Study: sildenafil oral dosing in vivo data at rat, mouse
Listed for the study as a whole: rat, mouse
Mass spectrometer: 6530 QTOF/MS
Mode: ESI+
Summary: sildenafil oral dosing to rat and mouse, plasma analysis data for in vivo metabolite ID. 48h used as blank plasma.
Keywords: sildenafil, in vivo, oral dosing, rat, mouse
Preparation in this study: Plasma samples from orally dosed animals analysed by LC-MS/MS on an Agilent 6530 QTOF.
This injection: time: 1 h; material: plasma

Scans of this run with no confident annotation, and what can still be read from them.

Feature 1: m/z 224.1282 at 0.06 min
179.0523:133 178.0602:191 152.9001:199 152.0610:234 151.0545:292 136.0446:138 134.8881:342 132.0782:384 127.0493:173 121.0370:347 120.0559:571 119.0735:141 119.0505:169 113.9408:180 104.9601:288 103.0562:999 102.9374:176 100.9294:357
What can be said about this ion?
Tentative composition C12H18NO3+. Some main peaks are unassigned, so the spectrum may be mixed.

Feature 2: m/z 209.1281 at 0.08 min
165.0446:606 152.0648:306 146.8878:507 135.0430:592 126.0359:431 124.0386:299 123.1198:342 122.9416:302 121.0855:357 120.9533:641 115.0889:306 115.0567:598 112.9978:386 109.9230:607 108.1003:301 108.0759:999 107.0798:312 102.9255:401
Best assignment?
Tentative composition C11H17N2O2+. Some main peaks are unassigned, so the spectrum may be mixed.

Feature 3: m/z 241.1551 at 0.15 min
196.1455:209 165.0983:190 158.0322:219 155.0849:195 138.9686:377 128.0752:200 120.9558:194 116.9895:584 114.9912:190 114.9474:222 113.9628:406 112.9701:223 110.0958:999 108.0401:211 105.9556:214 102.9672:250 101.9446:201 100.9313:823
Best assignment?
Tentative composition C12H21N2O3+. Some main peaks are unassigned, so the spectrum may be mixed.
